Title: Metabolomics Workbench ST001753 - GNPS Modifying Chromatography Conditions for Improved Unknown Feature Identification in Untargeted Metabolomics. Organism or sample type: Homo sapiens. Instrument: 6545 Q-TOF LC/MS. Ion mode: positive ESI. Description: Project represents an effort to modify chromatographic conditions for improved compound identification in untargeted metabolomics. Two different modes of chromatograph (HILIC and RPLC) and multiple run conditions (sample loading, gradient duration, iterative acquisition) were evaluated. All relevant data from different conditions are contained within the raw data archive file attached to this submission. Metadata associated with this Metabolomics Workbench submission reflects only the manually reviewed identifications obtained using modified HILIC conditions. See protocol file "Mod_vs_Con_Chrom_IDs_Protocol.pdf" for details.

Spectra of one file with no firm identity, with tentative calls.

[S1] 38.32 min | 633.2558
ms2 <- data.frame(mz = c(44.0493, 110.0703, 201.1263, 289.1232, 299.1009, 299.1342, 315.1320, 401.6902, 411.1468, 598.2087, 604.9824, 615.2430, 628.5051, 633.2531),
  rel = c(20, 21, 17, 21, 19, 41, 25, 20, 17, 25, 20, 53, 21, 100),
  assignment = c("C2H6N+", "C5H8N3+", "C14H17O+", "C8H21N2O9+", "C16H15N2O4+", NA, "C17H19N2O4+", NA, "C26H21NO4+•", NA, NA, "C33H35N4O8+ loss of H2O", NA, "C33H37N4O9+ precursor"))
Interpretation: Best ion formula, uncertain: C33H37N4O9+. This spectrum alone may not be enough to confirm it. Estimated probability 0.69.

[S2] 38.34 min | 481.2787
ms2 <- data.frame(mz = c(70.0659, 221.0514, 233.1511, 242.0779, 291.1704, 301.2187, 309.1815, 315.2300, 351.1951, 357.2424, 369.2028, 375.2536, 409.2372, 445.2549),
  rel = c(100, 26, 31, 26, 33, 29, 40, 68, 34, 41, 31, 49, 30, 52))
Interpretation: No formula scored well. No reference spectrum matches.

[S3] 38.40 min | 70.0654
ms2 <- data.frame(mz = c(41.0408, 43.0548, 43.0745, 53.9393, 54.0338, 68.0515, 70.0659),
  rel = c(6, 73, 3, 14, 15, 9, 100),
  assignment = c(NA, "C3H7+ loss of HCN", NA, NA, "C3H4N+ loss of CH4", NA, "C4H8N+ precursor"))
Interpretation: C4H8N+; most likely C4H7N as [M+H]+. No structure assigned. Estimated probability 0.88.
Chance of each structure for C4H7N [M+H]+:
0.28 1-Pyrroline, C1=NCCC1
0.04 Butyronitrile, CCCC#N
0.68 something else

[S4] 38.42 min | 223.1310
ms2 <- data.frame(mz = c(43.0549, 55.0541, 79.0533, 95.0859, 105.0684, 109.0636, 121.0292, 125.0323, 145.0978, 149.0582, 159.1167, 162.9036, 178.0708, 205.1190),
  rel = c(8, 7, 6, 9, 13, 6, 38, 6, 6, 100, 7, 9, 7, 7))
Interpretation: Small ions: 159.1167 C12H15+, 95.0859 C7H11+, 55.0541 C4H7+. No formula scored well. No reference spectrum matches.

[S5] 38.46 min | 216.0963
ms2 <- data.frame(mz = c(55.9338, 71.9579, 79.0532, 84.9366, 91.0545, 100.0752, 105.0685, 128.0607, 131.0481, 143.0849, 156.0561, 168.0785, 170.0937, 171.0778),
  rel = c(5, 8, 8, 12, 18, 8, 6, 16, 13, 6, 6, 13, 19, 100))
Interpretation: Small ions: 143.0849 C11H11+, 100.0752 C5H10NO+. No formula scored well. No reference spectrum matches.

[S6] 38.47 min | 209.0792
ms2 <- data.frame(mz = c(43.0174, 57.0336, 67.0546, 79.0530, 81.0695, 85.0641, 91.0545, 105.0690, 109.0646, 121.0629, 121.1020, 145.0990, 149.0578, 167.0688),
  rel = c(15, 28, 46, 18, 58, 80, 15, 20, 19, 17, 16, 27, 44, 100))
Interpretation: Neutral losses: C2H2O to 167.0688, C2H4O2 to 149.0578. Small ions: 109.0646 C7H9O+, 105.0690 C8H9+, 91.0545 C7H7+, 81.0695 C6H9+, 67.0546 C5H7+, 57.0336 C3H5O+, 43.0174 C2H3O+. No formula scored well. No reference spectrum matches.

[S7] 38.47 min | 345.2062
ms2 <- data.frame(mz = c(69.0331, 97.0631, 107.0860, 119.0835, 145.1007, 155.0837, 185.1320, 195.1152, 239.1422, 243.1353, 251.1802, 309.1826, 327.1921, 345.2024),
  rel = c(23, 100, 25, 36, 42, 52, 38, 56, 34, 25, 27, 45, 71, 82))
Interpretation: Small ions: 145.1007 C11H13+, 69.0331 C4H5O+. No formula scored well. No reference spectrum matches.

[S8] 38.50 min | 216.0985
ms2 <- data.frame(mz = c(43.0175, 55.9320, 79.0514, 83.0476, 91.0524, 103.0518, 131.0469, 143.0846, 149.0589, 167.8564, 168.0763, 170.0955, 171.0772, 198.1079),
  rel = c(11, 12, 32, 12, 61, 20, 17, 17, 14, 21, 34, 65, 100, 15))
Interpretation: Neutral losses: CH3NO to 171.0772. Small ions: 168.0763 C7H10N3O2+, 43.0175 C2H3O+. No formula scored well. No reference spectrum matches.

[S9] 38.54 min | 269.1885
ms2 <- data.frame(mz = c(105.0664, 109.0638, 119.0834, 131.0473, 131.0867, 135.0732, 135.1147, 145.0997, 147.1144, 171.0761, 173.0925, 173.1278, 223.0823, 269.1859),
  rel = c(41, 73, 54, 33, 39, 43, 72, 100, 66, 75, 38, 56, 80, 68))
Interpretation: No formula scored well. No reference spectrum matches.

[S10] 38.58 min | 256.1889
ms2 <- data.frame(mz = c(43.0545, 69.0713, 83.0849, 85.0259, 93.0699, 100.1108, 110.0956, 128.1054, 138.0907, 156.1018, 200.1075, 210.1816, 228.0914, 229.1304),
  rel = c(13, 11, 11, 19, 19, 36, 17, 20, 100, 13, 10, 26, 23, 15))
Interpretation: Small ions: 156.1018 C8H14NO2+, 110.0956 C7H12N+, 93.0699 C7H9+, 83.0849 C6H11+, 43.0545 C3H7+. No formula scored well. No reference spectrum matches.

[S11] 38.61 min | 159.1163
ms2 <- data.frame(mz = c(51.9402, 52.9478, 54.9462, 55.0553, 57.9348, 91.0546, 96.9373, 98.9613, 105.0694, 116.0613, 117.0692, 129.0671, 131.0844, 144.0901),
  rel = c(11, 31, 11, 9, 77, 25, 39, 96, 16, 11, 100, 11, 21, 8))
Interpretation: Best ion formula, uncertain: C12H15+. This spectrum alone may not be enough to confirm it. Some main peaks are unassigned, so the spectrum may be mixed.

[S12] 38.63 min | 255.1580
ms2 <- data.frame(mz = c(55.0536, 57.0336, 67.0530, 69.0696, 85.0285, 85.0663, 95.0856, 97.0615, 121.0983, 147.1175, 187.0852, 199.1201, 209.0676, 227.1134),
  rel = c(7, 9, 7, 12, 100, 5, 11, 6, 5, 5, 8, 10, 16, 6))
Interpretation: Small ions: 95.0856 C7H11+, 85.0285 C4H5O2+, 69.0696 C5H9+, 57.0336 C3H5O+, 55.0536 C4H7+. Ranked ion formulas (unconfirmed): C14H23O4+ (score 0.21, explains 41%). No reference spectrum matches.

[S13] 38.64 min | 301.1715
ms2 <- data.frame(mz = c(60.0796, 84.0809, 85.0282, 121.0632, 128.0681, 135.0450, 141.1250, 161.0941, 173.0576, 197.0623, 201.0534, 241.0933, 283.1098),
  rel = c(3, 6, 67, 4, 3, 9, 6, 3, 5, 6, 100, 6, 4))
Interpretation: Small ions: 85.0282 C4H5O2+, 84.0809 C5H10N+. Commonly read as 85.0282 (the acylcarnitine marker), though other structures fit. No formula scored well. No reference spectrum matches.

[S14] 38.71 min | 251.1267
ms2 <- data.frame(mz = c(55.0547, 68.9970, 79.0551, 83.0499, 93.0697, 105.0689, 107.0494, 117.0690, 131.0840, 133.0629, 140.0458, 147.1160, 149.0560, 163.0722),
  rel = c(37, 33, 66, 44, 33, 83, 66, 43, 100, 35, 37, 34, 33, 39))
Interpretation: Best ion formula, uncertain: C14H19O4+.

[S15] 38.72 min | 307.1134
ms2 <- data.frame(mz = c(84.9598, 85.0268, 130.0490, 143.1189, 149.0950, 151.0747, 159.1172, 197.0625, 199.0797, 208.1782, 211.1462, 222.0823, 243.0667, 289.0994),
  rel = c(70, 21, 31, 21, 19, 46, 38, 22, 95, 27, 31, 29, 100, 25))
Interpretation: Small ions: 130.0490 C5H8NO3+. No formula scored well. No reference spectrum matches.

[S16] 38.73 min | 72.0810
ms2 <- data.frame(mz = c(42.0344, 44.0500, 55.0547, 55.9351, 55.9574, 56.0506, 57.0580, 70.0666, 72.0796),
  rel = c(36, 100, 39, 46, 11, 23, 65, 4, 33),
  assignment = c("C2H4N+ loss of C2H6", "C2H6N+ loss of C2H4", "C4H7+ loss of NH3", NA, NA, NA, NA, NA, "C4H10N+ precursor"))
Interpretation: Best ion formula, uncertain: C4H10N+. Estimated probability 0.64.

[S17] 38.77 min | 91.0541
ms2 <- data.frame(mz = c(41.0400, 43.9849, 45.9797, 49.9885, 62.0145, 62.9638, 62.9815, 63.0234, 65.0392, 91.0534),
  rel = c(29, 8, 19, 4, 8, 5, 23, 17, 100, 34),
  assignment = c(NA, NA, NA, NA, NA, NA, NA, "C5H3+ loss of C2H4", "C5H5+ loss of C2H2", "C7H7+ precursor"))
Interpretation: Best ion formula, uncertain: C7H7+. This spectrum alone may not be enough to confirm it. Estimated probability 0.83.

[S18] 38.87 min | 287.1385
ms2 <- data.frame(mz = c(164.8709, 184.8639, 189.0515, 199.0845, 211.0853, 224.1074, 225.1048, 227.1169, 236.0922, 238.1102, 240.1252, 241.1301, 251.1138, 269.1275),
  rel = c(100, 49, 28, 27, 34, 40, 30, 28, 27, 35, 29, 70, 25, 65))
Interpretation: C16H19N2O3+; most likely C16H18N2O3 as [M+H]+. No structure assigned.

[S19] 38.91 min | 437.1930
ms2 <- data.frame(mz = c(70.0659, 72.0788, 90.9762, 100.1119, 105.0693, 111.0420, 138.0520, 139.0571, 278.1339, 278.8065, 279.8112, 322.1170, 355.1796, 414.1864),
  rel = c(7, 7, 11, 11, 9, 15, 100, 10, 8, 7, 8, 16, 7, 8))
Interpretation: Small ions: 105.0693 C8H9+, 100.1119 C6H14N+. No formula scored well. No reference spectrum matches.

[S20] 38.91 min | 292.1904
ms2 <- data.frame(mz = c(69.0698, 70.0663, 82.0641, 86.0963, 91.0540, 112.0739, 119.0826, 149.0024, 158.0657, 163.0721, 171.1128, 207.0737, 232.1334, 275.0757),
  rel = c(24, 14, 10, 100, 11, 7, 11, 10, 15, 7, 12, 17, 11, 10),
  assignment = c("C5H9+", NA, "C5H8N+", "C5H12N+", "C7H7+", NA, NA, NA, NA, NA, NA, NA, "C14H18NO2+ loss of C3H8O", NA))
Interpretation: C17H26NO3+; most likely C17H25NO3 as [M+H]+. No structure assigned. Estimated probability 0.81.

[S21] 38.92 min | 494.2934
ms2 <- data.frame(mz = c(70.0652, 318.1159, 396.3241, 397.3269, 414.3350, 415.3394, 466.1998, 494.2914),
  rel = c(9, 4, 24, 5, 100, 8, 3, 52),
  assignment = c("C4H8N+", NA, "C27H42NO+ loss of H2O4S", NA, "C27H44NO2+ loss of SO3", NA, NA, "C27H44NO5S+ precursor"))
Interpretation: C27H44NO5S+; most likely C27H43NO5S as [M+H]+. No structure assigned. This scan alone may not settle the call. Estimated probability 0.76.

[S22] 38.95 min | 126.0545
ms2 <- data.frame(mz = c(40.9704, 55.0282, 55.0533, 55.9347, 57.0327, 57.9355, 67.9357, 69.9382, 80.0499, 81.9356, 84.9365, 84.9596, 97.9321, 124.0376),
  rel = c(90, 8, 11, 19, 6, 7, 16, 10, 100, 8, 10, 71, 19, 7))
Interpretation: Best ion formula, uncertain: C6H8NO2+. Some main peaks are unassigned, so the spectrum may be mixed.

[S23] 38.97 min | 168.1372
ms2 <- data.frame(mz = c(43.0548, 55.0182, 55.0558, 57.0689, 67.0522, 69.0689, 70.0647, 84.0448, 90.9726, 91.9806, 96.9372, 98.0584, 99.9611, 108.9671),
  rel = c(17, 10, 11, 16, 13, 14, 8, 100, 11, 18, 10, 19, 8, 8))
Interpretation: Small ions: 84.0448 C4H6NO+, 70.0647 C4H8N+, 55.0182 C3H3O+, 43.0548 C3H7+. Commonly read as 84.0448 (glutamate or glutamine fragment), though other structures fit. No formula scored well. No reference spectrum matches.

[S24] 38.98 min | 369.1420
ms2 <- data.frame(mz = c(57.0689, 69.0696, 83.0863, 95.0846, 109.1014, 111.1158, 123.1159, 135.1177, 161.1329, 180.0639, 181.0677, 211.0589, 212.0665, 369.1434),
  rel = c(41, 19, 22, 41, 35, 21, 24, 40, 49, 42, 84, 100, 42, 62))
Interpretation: Small ions: 123.1159 C9H15+, 109.1014 C8H13+, 69.0696 C5H9+. No formula scored well. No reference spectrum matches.

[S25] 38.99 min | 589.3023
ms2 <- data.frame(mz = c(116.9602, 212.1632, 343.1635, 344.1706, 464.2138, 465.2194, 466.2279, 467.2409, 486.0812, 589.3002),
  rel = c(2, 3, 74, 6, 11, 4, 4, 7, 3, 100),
  assignment = c(NA, "C12H22NO2+", "C19H23N2O4+", NA, NA, NA, NA, "C28H35O6+ loss of C5H6N4", NA, "C33H41N4O6+ precursor"))
Interpretation: Best ion formula, uncertain: C33H41N4O6+. This scan alone may not settle the call. Estimated probability 0.73.
Chance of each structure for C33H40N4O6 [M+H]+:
0.30 C=CC1=C(C)C(CC2=NC(=Cc3[nH]c(CC4NC(=O)C(C)=C4CC)c(C)c3CCC(=O)O)C(CCC(=O)O)=C2C)NC1=O
0.70 something else

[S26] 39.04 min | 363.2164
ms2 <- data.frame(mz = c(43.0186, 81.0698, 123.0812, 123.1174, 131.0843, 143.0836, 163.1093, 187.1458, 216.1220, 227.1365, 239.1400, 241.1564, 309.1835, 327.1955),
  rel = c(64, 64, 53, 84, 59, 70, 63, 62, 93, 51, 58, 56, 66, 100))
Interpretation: Neutral losses: 2 H2O to 327.1955, 3 H2O to 309.1835. Small ions: 81.0698 C6H9+. No formula scored well. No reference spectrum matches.

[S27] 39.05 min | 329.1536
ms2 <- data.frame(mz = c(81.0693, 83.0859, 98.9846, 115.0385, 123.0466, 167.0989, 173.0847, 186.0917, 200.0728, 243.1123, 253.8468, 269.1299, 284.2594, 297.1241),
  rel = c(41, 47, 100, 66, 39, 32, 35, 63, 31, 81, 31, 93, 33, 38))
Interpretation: Small ions: 115.0385 C5H7O3+, 83.0859 C6H11+, 81.0693 C6H9+. No formula scored well. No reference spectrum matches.

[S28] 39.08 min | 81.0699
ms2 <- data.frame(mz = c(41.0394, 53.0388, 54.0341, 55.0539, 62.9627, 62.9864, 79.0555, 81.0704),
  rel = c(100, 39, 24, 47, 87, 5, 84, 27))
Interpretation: Possibly a dimer of the ion at 41.0394. Neutral losses: C2H4 to 53.0388. Small ions: 55.0539 C4H7+, 53.0388 C4H5+. No formula scored well. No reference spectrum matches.

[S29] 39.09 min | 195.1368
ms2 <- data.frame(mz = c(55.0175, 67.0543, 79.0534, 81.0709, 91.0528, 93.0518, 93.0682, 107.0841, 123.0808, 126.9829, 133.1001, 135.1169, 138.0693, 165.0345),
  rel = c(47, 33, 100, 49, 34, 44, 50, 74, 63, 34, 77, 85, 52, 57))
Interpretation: Neutral losses: C2H4O2 to 135.1169. Small ions: 135.1169 C10H15+, 123.0808 C8H11O+, 79.0534 C6H7+, 67.0543 C5H7+, 55.0175 C3H3O+. No formula scored well. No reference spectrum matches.
